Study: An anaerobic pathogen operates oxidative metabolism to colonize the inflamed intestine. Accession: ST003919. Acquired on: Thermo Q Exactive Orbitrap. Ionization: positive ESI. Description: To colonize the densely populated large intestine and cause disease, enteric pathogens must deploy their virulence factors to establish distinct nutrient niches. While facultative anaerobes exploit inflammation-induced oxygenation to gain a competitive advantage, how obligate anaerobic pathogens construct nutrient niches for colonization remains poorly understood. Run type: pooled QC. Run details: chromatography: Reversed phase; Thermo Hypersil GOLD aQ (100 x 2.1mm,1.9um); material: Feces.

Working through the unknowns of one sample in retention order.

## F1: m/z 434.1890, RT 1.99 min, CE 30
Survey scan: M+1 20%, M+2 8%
58.0653 ... 1% (C3H8N+), 70.0652 ... 2% (C4H8N+), 72.0808 ... 6% (C4H10N+), 75.0918 ... 1% (C3H11N2+), 84.0811 ... 1% (C5H10N+), 110.0962 ... 1% (C7H12N+), 112.0395 ... 1% (C5H6NO2+), 112.1120 ... 1% (C7H14N+), 127.0867 ... 4% (C6H11N2O+), 129.1387 ... 1% (C7H17N2+), 151.0866 ... 1% (C8H11N2O+), 159.0588 ... 1% (C6H11N2OS+), 169.0973 ... 13% (C8H13N2O2+), 183.1129 ... 2% (C9H15N2O2+), 198.1598 ... 1% (C10H20N3O+), 201.0694 ... 9%, 215.0847 ... 1% (C9H15N2O2S+), 222.1608 ... 1% (C12H20N3O+), 235.0574 ... 2%, 239.1864 ... 1% (C12H23N4O+), 240.1715 ... 2% (C12H22N3O2+), 246.1269 ... 1% (C10H20N3O2S+), 257.1977 ... 2% (C12H25N4O2+), 266.0995 ... 1% (C9H20N3O2S2+), 272.1423 ... 2% (C12H22N3O2S+), 289.1705 ... 1%, 304.1160 ... 1% (C12H22N3O2S2+), 306.1303 ... 3% (C12H24N3O2S2+), 323.1566 ... 5% (C12H27N4O2S2+), 347.1574 ... 1% (C14H27N4O2S2+), 374.1688 ... 2% (C15H28N5O2S2+), 375.1508 ... 1%, 392.1783 ... 3% (C15H30N5O3S2+), 416.1785 ... 3% (C17H30N5O3S2+), 417.1618 ... 1% (C17H29N4O4S2+), 434.1893 ... 100% (C17H32N5O4S2+ (precursor))
Result: C17H32N5O4S2+; most likely C17H31N5O4S2 as [M+H]+. No structure assigned. Class: Carboxylic acids and derivatives.

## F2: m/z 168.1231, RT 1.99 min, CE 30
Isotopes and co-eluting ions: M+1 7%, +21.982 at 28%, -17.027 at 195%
89.0601 ... 100% (C4H9O2+), 107.0703 ... 4% (C4H11O3+), 133.0860 ... 10% (C6H13O3+), 140.0345 ... 5%, 145.0099 ... 3%, 151.0967 ... 58% (C6H15O4+)
Result: Likely Triethylene glycol, OCCOCCOCCO (C6H14O4, [M+NH4]+). Class: Organooxygen compounds.
Ranked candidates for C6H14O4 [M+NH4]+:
  Triethylene glycol, OCCOCCOCCO 81%
  other 19%

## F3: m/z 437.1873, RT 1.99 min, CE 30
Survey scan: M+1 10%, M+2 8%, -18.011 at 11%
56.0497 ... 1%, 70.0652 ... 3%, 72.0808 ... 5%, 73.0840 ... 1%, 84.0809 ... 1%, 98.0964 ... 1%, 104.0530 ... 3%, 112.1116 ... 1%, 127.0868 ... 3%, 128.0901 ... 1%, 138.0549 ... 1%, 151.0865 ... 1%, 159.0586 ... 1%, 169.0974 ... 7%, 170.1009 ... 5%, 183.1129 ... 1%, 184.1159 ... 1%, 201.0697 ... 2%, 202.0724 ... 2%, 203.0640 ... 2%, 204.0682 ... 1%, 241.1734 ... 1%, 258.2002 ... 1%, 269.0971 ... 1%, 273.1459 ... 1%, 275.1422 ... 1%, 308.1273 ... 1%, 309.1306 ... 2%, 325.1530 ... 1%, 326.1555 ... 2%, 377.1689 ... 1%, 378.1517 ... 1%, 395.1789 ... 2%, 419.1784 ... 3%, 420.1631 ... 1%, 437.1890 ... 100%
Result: By mass alone: 169.0974 C8H13N2O2+, 151.0865 C8H11N2O+, 138.0549 C7H8NO2+, 127.0868 C6H11N2O+, 98.0964 C6H12N+, 84.0809 C5H10N+, 72.0808 C4H10N+, 70.0652 C4H8N+, 56.0497 C3H6N+. Commonly read as 70.0652 (proline immonium), though other structures fit. Formula: undetermined. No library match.

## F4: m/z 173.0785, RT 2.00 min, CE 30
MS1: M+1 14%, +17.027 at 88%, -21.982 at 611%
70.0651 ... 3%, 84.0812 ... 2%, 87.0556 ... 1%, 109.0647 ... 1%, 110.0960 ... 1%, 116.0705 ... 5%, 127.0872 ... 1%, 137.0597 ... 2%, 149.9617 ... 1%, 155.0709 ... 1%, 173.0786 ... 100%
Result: By mass alone: 127.0872 C6H11N2O+, 116.0705 C5H10NO2+, 70.0651 C4H8N+. Commonly read as 70.0651 (proline immonium), though other structures fit. Formula: undetermined. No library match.

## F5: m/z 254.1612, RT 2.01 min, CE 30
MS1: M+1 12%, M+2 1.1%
167.1181 ... 3% (C9H15N2O+), 194.1291 ... 8% (C10H16N3O+), 195.1130 ... 65% (C10H15N2O2+), 237.1349 ... 4% (C11H17N4O2+), 254.1612 ... 100% (C11H20N5O2+ (precursor))
Result: [M+H]+ of C11H19N5O2; a weak lead is Verpacamide A, NC(N)=NCCCC1NC(=O)C2CCCN2C1=O or something close to it. Class: Carboxylic acids and derivatives.
Ranked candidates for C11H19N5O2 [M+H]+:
  Verpacamide A, NC(N)=NCCCC1NC(=O)C2CCCN2C1=O 60%
  other 40%

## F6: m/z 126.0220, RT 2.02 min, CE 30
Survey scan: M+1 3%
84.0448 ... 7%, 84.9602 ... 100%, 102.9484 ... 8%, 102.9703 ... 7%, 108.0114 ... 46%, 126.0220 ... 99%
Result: Composition C2H8NO3S+; not identified further.

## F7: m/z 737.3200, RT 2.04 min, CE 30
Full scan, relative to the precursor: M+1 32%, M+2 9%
82.0655 ... 3%, 84.0448 ... 8% (C4H6NO+), 102.0554 ... 4% (C4H8NO2+), 116.0706 ... 6% (C5H10NO2+), 126.0551 ... 12% (C6H8NO2+), 128.0706 ... 40% (C6H10NO2+), 138.0551 ... 25% (C7H8NO2+), 144.0654 ... 7% (C6H10NO3+), 168.0659 ... 5% (C8H10NO3+), 173.0922 ... 75% (C7H13N2O3+), 186.0765 ... 5% (C8H12NO4+), 199.1078 ... 15% (C9H15N2O3+), 239.1026 ... 20% (C11H15N2O4+), 244.1292 ... 4% (C10H18N3O4+), 262.1401 ... 21% (C10H20N3O5+), 284.1249 ... 6% (C12H18N3O5+), 301.1400 ... 3%, 302.1347 ... 36% (C12H20N3O6+), 329.1337 ... 3%, 391.1824 ... 28%, 445.1932 ... 14%, 534.2408 ... 100% (C21H36N5O11+), 630.2601 ... 4%, 719.3095 ... 25% (C29H47N6O15+), 737.3217 ... 6% (C29H49N6O16+ (precursor))
Result: [M+H]+ of C29H48N6O16; a weak lead is CC(=O)NC1C(O)OC(CO)C(O)C1OC(C)C(=O)NC(C)C(=O)NC(CCC(=O)NC(CCCC(N)C(=O)O)C(=O)NC(C)C(=O)O)C(=O)O or something close to it.
Ranked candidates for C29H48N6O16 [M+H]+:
  CC(=O)NC1C(O)OC(CO)C(O)C1OC(C)C(=O)NC(C)C(=O)NC(CCC(=O)NC(CCCC(N)C(=O)O)C(=O)NC(C)C(=O)O)C(=O)O 55%
  CC(=O)NC1C(O)OC(CO)C(O)C1OC(C)C(=O)NC(C)C(=O)NC(CCC(=O)O)C(=O)NC(CCCC(N)C(=O)O)C(=O)NC(C)C(=O)O 7%
  other 38%

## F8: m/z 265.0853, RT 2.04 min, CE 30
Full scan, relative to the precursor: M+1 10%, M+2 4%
56.0498 ... 24% (C3H6N+), 61.0108 ... 6% (C2H5S+), 70.0288 ... 73% (C3H4NO+), 74.0236 ... 25% (C2H4NO2+), 84.0814 ... 3%, 88.0397 ... 5% (C3H6NO2+), 102.0549 ... 5% (C4H8NO2+), 104.0529 ... 70% (C4H10NS+), 125.0709 ... 3%, 126.0549 ... 3%, 133.0318 ... 45% (C5H9O2S+), 144.0656 ... 7% (C6H10NO3+), 150.0584 ... 90% (C5H12NO2S+), 154.0500 ... 13% (C7H8NO3+), 171.0764 ... 85% (C7H11N2O3+), 217.0821 ... 11% (C8H13N2O5+), 219.0799 ... 66% (C8H15N2O3S+), 219.1302 ... 3%, 229.0650 ... 4% (C9H13N2O3S+), 247.0747 ... 8% (C9H15N2O4S+), 265.0855 ... 100% (C9H17N2O5S+ (precursor))
Result: Likely CSCCC(NC(=O)CC(N)C(=O)O)C(=O)O (C9H16N2O5S, [M+H]+).
Ranked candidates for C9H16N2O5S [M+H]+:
  CSCCC(NC(=O)CC(N)C(=O)O)C(=O)O 79%
  other 21%

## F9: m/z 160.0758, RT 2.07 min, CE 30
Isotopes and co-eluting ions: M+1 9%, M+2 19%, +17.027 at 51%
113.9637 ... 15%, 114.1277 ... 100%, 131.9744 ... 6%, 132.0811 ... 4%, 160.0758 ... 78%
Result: Best ion formula, uncertain: C10H10NO+.

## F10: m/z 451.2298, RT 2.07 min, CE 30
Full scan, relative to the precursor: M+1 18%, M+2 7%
60.0557 ... 5%, 70.0652 ... 12% (C4H8N+), 72.0807 ... 2% (C4H10N+), 75.0547 ... 1% (C2H7N2O+), 84.0811 ... 4% (C5H10N+), 86.0970 ... 2% (C5H12N+), 102.0550 ... 3% (C4H8NO2+), 112.0871 ... 2% (C5H10N3+), 113.0718 ... 1% (C5H9N2O+), 115.0867 ... 2% (C5H11N2O+), 116.0704 ... 8% (C5H10NO2+), 120.0809 ... 20% (C8H10N+), 129.1024 ... 1% (C6H13N2O+), 154.0619 ... 2% (C6H8N3O2+), 158.0925 ... 4% (C6H12N3O2+), 172.0721 ... 2% (C6H10N3O3+), 175.1189 ... 23% (C6H15N4O2+), 192.8046 ... 2%, 227.1034 ... 2%, 249.1245 ... 6% (C13H17N2O3+), 269.1254 ... 3% (C11H17N4O4+), 277.1188 ... 2% (C14H17N2O4+), 294.0964 ... 1%, 364.3243 ... 1%, 416.1947 ... 3% (C20H26N5O5+), 451.2309 ... 100% (C20H31N6O6+ (precursor))
Result: [M+H]+ of C20H30N6O6; a weak lead is Phe-Glu-Arg, NC(N)=NCCCC(NC(=O)C(CCC(=O)O)NC(=O)C(N)Cc1ccccc1)C(=O)O or something close to it.

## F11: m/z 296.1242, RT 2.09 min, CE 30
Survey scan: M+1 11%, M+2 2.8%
70.0287 ... 8% (C3H4NO+), 70.0653 ... 9% (C4H8N+), 72.0810 ... 6% (C4H10N+), 84.0452 ... 5% (C4H6NO+), 84.0812 ... 21% (C5H10N+), 85.0401 ... 63% (C3H5N2O+), 86.0969 ... 13% (C5H12N+), 87.0557 ... 45% (C3H7N2O+), 88.0395 ... 5% (C3H6NO2+), 98.0240 ... 5% (C4H4NO2+), 107.0492 ... 18% (C7H7O+), 119.0497 ... 12% (C8H7O+), 123.0441 ... 12% (C7H7O2+), 129.1028 ... 6% (C6H13N2O+), 130.0863 ... 5% (C6H12NO2+), 136.0758 ... 46% (C8H10NO+), 146.0599 ... 14% (C9H8NO+), 147.0446 ... 8% (C9H7O2+), 152.0568 ... 13%, 165.0548 ... 47% (C9H9O3+), 182.0811 ... 41% (C9H12NO3+), 188.0710 ... 8% (C11H10NO2+), 191.0814 ... 16% (C10H11N2O2+), 193.0974 ... 19% (C10H13N2O2+), 198.0548 ... 16% (C12H8NO2+), 205.0980 ... 4% (C11H13N2O2+), 209.9115 ... 5%, 216.0656 ... 72% (C12H10NO3+), 221.0920 ... 4% (C11H13N2O3+), 233.0907 ... 14%, 237.0871 ... 58% (C11H13N2O4+), 250.1185 ... 30% (C12H16N3O3+), 261.0871 ... 26% (C13H13N2O4+), 262.0710 ... 100%, 278.1125 ... 12%, 279.0977 ... 76% (C13H15N2O5+)
Result: Composition C13H18N3O5+; not identified further.

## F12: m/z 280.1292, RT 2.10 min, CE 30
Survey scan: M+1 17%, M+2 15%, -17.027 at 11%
70.0653 ... 8% (C4H8N+), 72.0808 ... 9% (C4H10N+), 84.0813 ... 21% (C5H10N+), 86.0969 ... 5% (C5H12N+), 87.0559 ... 4%, 116.0710 ... 4% (C5H10NO2+), 120.0808 ... 100% (C8H10N+), 129.1028 ... 5% (C6H13N2O+), 130.0866 ... 4%, 133.0609 ... 34% (C4H9N2O3+), 202.0181 ... 4%, 263.1028 ... 19% (C13H15N2O4+), 280.1301 ... 22% (C13H18N3O4+ (precursor))
Result: [M+H]+ of C13H17N3O4; a weak lead is Phe-Asn, NC(=O)CC(NC(=O)C(N)Cc1ccccc1)C(=O)O or something close to it. Class: Carboxylic acids and derivatives.
Ranked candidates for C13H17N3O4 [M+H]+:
  Phe-Asn, NC(=O)CC(NC(=O)C(N)Cc1ccccc1)C(=O)O 58%
  other 42%

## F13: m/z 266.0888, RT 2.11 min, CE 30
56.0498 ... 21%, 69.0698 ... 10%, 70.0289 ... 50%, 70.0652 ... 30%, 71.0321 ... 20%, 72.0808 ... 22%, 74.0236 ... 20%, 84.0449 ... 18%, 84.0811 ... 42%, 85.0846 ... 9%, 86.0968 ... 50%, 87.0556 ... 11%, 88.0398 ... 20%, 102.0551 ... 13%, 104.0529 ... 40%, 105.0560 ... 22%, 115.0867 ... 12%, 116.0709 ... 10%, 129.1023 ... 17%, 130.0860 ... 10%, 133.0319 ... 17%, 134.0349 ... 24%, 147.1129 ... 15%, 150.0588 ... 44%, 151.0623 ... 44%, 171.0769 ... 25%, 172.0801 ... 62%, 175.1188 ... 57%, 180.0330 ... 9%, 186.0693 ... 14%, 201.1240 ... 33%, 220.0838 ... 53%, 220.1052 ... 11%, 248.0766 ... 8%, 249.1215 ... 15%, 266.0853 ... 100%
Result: Likely CSCCC(NC(=O)CC(N)C(=O)O)C(=O)O (C9H16N2O5S, [M+H]+). What was isolated is the M+1 isotope of that ion. The spectrum may be mixed.

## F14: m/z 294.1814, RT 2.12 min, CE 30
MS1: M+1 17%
60.0446 ... 4% (C2H6NO+), 67.0545 ... 1%, 70.0651 ... 2% (C4H8N+), 72.0808 ... 2% (C4H10N+), 74.0236 ... 1%, 84.0448 ... 1%, 84.0813 ... 26% (C5H10N+), 85.0652 ... 3% (C5H9O+), 86.0968 ... 3% (C5H12N+), 88.0397 ... 4% (C3H6NO2+), 102.0918 ... 2% (C5H12NO+), 123.0917 ... 8% (C7H11N2+), 126.0915 ... 8% (C7H12NO+), 129.1024 ... 1% (C6H13N2O+), 130.0864 ... 18% (C6H12NO2+), 144.1021 ... 3% (C7H14NO2+), 147.1128 ... 2% (C6H15N2O2+), 150.0583 ... 2%, 154.0863 ... 1% (C8H12NO2+), 172.0969 ... 3% (C8H14NO3+), 208.9541 ... 1%, 210.1131 ... 1% (C11H16NO3+), 220.1340 ... 1% (C13H18NO2+), 230.1382 ... 2%, 248.1104 ... 1%, 252.9743 ... 1%, 258.1337 ... 2%, 276.1442 ... 7%, 277.1906 ... 1%, 294.1817 ... 100% (C15H24N3O3+ (precursor))
Result: Best ion formula, uncertain: C15H24N3O3+.
Ranked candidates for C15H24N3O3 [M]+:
  CC(=O)NC(CCCC[n+]1ccc(N(C)C)cc1)C(=O)O (in silico) 14%
  other 86%

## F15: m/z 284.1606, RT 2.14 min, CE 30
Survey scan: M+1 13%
70.0652 ... 100% (C4H8N+), 72.0808 ... 17% (C4H10N+), 84.0815 ... 6% (C5H10N+), 116.0706 ... 71% (C5H10NO2+), 141.1023 ... 59% (C7H13N2O+), 169.0973 ... 92% (C8H13N2O2+), 187.1078 ... 28% (C8H15N2O3+), 267.1332 ... 8% (C13H19N2O4+), 284.1613 ... 51% (C13H22N3O4+ (precursor))
Result: Likely Pro-Ala-Pro, CC(NC(=O)C1CCCN1)C(=O)N1CCCC1C(=O)O or a close isomer (C13H21N3O4, [M+H]+).
Ranked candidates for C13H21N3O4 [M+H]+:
  Pro-Ala-Pro, CC(NC(=O)C1CCCN1)C(=O)N1CCCC1C(=O)O 72%
  Ala-Pro-Pro, CC(N)C(=O)N1CCCC1C(=O)N1CCCC1C(=O)O 4%
  other 24%

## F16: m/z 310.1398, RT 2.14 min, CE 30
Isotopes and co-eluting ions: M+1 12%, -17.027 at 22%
70.0652 ... 45% (C4H8N+), 83.0609 ... 35% (C4H7N2+), 84.0449 ... 27% (C4H6NO+), 84.0813 ... 10% (C5H10N+), 86.0970 ... 11% (C5H12N+), 98.0606 ... 7% (C5H8NO+), 101.0710 ... 8% (C4H9N2O+), 116.0705 ... 12% (C5H10NO2+), 126.0549 ... 9% (C6H8NO2+), 129.1021 ... 4%, 136.0759 ... 40% (C8H10NO+), 165.0550 ... 18% (C9H9O3+), 182.0813 ... 31% (C9H12NO3+), 195.1133 ... 9% (C10H15N2O2+), 202.0861 ... 5% (C12H12NO2+), 213.1234 ... 53% (C10H17N2O3+), 246.1235 ... 9% (C13H16N3O2+), 247.1079 ... 33% (C13H15N2O3+), 275.1020 ... 3%, 292.1293 ... 100% (C14H18N3O4+), 293.1134 ... 63% (C14H17N2O5+), 310.1394 ... 14% (C14H20N3O5+ (precursor))
Result: [M+H]+ of C14H19N3O5; a weak lead is Gln-Tyr, NC(=O)CCC(N)C(=O)NC(Cc1ccc(O)cc1)C(=O)O or something close to it. Class: Carboxylic acids and derivatives.
Ranked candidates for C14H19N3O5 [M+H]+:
  Gln-Tyr, NC(=O)CCC(N)C(=O)NC(Cc1ccc(O)cc1)C(=O)O 70%
  other 30%
